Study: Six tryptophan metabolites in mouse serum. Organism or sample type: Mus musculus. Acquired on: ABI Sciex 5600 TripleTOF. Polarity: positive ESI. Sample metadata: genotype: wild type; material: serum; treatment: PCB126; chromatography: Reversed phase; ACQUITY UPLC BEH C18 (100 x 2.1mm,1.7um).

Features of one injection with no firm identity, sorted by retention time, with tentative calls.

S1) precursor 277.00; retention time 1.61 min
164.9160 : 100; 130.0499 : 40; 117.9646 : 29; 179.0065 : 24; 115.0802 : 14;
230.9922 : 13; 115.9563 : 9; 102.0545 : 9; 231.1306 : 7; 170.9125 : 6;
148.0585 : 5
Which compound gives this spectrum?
Likely inorganic or metal-containing ion. A better scan would help confirm this.

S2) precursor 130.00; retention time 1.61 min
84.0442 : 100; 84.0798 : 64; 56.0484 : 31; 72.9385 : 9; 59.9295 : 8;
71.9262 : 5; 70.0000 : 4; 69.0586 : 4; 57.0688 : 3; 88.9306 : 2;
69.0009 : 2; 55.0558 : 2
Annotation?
Likely inorganic or metal-containing ion. A better scan would help confirm this.

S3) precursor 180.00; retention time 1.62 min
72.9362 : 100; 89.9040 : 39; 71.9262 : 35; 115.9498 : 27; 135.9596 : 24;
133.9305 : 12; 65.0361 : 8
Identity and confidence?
Likely inorganic or metal-containing ion. A better scan would help confirm this.

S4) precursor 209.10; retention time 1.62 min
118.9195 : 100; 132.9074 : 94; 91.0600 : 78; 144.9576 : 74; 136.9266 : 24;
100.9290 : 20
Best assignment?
Likely inorganic or metal-containing ion. A better scan would help confirm this.

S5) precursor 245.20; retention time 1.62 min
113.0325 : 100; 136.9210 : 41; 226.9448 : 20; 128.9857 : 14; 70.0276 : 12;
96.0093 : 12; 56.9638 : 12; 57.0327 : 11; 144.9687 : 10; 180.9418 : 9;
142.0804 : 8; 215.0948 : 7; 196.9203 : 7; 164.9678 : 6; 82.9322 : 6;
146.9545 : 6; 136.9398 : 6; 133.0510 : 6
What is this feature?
Likely inorganic or metal-containing ion. A better scan would help confirm this.

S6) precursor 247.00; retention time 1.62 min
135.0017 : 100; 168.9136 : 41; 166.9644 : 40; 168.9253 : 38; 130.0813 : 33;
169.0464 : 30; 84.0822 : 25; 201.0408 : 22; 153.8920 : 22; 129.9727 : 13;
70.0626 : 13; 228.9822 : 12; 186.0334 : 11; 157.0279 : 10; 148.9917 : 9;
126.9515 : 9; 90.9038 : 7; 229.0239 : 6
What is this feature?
Likely inorganic or metal-containing ion. A better scan would help confirm this.

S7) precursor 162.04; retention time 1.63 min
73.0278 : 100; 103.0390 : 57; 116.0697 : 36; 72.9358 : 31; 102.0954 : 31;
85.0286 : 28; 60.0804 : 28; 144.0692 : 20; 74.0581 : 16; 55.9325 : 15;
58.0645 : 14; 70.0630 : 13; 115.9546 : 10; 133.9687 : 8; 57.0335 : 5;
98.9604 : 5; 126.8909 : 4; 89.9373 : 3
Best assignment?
No confident formula. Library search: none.

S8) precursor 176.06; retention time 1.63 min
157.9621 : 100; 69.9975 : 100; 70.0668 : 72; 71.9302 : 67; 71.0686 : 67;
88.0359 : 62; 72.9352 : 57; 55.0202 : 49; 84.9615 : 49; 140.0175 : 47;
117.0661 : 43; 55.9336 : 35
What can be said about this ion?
Likely inorganic or metal-containing ion. A better scan would help confirm this.

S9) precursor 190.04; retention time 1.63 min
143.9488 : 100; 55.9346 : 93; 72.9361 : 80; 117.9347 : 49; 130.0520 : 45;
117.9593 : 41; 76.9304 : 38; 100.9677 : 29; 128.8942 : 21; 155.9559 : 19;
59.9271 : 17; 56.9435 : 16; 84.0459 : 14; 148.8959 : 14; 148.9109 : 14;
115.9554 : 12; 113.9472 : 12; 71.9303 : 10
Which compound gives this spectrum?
Likely inorganic or metal-containing ion.

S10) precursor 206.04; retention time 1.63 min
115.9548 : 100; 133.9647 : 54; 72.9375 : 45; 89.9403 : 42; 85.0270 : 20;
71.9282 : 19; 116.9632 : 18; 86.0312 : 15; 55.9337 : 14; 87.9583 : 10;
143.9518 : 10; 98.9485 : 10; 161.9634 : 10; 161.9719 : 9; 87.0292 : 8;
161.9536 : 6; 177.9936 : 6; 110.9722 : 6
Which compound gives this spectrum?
Likely inorganic or metal-containing ion.

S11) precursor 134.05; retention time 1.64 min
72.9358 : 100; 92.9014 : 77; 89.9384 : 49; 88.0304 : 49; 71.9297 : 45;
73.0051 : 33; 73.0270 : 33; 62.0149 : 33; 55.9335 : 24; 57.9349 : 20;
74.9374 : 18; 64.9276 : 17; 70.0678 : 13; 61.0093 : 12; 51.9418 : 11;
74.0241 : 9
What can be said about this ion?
Likely inorganic or metal-containing ion.

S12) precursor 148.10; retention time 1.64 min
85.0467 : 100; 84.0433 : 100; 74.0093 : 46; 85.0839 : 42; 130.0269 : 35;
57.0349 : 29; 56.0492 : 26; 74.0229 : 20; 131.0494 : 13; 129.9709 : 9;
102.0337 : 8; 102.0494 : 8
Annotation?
Likely inorganic or metal-containing ion. A better scan would help confirm this.

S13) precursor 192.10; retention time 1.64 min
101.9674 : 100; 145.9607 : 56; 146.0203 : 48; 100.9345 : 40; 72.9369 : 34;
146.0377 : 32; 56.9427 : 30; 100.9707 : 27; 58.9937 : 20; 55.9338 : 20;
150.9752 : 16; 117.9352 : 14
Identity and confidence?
Likely inorganic or metal-containing ion. A better scan would help confirm this.

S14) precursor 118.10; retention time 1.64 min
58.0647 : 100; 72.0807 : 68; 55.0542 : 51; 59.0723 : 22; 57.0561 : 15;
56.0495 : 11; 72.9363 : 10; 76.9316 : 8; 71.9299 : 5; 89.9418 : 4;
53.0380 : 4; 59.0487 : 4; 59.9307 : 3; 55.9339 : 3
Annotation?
No confident formula. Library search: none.

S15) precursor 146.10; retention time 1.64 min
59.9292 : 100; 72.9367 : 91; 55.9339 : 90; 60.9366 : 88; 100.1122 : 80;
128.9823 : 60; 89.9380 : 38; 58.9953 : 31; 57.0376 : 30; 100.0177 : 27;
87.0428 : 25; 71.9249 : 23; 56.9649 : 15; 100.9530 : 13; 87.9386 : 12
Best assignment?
Likely inorganic or metal-containing ion. A better scan would help confirm this.
